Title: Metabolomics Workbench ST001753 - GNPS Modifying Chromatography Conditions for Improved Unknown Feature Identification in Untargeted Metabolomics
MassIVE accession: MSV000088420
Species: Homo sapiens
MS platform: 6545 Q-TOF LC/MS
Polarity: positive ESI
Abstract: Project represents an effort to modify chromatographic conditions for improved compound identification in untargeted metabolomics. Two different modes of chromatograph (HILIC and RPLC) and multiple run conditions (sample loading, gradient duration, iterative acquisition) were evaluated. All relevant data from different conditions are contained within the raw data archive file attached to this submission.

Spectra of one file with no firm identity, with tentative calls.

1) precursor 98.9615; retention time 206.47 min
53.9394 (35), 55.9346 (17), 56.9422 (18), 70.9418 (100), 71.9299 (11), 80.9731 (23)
Reads as inorganic or metal-containing ion. (p = 0.80)

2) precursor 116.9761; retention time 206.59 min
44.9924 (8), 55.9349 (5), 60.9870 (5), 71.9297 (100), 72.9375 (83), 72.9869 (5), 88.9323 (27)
Reads as inorganic or metal-containing ion. (p = 0.80)

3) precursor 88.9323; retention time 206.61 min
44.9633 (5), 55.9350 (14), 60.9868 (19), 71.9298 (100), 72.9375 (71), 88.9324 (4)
Reads as inorganic or metal-containing ion. (p = 0.80)

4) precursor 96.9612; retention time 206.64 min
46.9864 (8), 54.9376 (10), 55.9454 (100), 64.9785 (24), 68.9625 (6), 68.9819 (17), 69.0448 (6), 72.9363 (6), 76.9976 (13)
Reads as inorganic or metal-containing ion. (p = 0.80)

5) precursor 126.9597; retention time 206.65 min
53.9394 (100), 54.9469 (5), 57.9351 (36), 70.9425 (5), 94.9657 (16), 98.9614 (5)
Reads as inorganic or metal-containing ion. (p = 0.80)

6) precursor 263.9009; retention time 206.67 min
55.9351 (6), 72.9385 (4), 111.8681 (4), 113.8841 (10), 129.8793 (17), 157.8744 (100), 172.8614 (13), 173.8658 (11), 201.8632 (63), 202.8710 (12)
Reads as inorganic or metal-containing ion. (p = 0.80)

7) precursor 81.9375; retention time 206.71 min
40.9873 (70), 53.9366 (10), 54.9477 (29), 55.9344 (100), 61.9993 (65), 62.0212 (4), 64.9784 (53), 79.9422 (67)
Reads as inorganic or metal-containing ion. (p = 0.65)

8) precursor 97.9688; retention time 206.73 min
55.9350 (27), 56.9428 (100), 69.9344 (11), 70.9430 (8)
Reads as inorganic or metal-containing ion. (p = 0.80)

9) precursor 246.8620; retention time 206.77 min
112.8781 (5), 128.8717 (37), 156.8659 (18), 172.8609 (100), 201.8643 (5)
Reads as inorganic or metal-containing ion. (p = 0.80)

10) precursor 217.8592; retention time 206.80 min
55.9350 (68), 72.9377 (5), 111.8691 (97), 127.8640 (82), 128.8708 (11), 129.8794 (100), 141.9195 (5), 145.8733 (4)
Reads as inorganic or metal-containing ion. (p = 0.80)

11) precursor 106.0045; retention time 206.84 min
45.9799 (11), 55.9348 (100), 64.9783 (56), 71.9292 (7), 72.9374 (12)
Reads as inorganic or metal-containing ion. (p = 0.80)

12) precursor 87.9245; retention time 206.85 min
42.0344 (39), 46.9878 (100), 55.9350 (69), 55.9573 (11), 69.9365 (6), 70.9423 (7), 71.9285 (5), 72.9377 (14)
Reads as inorganic or metal-containing ion. (p = 0.80)

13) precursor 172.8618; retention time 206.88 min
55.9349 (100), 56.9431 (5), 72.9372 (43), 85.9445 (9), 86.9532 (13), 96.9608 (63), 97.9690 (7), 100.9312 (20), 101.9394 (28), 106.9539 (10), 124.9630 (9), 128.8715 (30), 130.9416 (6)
Reads as inorganic or metal-containing ion. (p = 0.80)

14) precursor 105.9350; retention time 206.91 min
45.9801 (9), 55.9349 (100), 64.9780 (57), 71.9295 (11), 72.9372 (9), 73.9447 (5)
Reads as inorganic or metal-containing ion. (p = 0.80)

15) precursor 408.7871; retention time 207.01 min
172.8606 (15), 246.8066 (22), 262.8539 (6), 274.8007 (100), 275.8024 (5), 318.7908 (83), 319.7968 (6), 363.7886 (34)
Reads as inorganic or metal-containing ion. (p = 0.80)

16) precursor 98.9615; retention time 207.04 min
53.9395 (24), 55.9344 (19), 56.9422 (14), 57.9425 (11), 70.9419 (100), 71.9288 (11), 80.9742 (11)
Reads as inorganic or metal-containing ion. (p = 0.80)

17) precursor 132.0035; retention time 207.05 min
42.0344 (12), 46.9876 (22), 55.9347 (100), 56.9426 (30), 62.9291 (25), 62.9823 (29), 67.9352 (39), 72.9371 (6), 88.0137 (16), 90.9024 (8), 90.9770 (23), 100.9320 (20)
Reads as inorganic or metal-containing ion. (p = 0.80)

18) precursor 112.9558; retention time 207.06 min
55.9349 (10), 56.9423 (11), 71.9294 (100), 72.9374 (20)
Reads as inorganic or metal-containing ion. (p = 0.80)

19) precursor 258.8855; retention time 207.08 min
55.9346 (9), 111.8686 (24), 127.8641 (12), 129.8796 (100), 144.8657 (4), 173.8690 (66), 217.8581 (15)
Reads as inorganic or metal-containing ion. (p = 0.80)

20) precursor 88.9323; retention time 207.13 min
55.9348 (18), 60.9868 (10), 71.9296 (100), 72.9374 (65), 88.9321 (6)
Reads as inorganic or metal-containing ion. (p = 0.80)

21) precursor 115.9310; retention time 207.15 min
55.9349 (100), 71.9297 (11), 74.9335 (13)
Reads as inorganic or metal-containing ion. (p = 0.80)

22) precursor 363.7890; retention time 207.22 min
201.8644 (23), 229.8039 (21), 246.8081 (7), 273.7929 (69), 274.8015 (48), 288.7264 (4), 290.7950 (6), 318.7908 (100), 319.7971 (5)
Reads as inorganic or metal-containing ion. (p = 0.80)

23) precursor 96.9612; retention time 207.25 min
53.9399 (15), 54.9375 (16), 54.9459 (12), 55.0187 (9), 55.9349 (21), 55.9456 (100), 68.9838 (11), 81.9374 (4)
Reads as inorganic or metal-containing ion. (p = 0.80)

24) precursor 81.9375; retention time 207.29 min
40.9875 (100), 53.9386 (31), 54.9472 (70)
Reads as inorganic or metal-containing ion. (p = 0.65)

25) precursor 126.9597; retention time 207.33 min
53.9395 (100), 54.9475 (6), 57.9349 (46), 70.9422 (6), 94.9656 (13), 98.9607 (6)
Reads as inorganic or metal-containing ion. (p = 0.80)
